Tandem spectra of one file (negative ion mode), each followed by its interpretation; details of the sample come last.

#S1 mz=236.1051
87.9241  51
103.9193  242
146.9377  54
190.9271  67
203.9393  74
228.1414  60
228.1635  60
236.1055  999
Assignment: Reads as inorganic or metal-containing ion. The spectrum may be mixed. It comes off at 1171 s. Energy setting: 25.

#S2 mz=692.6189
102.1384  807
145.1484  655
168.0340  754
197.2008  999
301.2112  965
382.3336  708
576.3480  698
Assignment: Tentative composition C43H82NO5-. This scan alone may not settle the call. Much of the strong signal is not assigned to this ion. It comes off at 1171 s. Energy setting: 25.

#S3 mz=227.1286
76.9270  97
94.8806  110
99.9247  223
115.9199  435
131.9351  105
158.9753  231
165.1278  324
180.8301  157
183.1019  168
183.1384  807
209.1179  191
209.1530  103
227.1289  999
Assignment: A weak lead: FA 12:2;O2, C12H20O4, [M-H]-. The spectrum may be mixed. It comes off at 1174 s. Energy setting: 25.
Peak formulas, by exact mass: 227.1289 = C12H19O4- (precursor) | 209.1179 = C12H17O3- loss of H2O | 183.1384 = C11H19O2- loss of CO2 | 183.1019 = C10H15O3- loss of C2H4O | 165.1278 = C11H17O- loss of CH2O3

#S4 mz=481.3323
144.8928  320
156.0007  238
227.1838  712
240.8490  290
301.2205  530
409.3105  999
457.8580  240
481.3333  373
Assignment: Tentative composition C31H45O4-. This scan alone may not settle the call. Much of the strong signal is not assigned to this ion. It comes off at 1174 s. Energy setting: 25.

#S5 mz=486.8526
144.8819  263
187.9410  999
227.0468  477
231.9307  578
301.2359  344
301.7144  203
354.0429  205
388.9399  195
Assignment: Reads as inorganic or metal-containing ion. It comes off at 1174 s. Energy setting: 25.

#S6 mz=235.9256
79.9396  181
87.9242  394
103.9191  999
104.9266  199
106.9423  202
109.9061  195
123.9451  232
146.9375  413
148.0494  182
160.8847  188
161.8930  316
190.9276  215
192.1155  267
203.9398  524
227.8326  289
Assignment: Reads as inorganic or metal-containing ion. The spectrum may be mixed. It comes off at 1177 s. Energy setting: 25.

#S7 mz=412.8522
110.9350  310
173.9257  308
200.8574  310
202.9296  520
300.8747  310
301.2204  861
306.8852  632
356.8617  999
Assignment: Reads as inorganic or metal-containing ion. It comes off at 1177 s. Energy setting: 25.

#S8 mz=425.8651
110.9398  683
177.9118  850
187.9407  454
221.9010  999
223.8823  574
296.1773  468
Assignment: Reads as inorganic or metal-containing ion. It comes off at 1177 s. Energy setting: 25.

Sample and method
Organism or sample type: Mus musculus
Instrument: Thermo Q Exactive Plus Orbitrap
Sample metadata: method: negative mode, reversed phase C18; genotype: wild type; time: 3 h NAC; treatment: 24 h fasting then N-acetylcysteine; material: liver; chromatography: Reversed phase; ACQUITY UPLC CSH C18 (100 x 2.1mm,1.7um)
Dataset: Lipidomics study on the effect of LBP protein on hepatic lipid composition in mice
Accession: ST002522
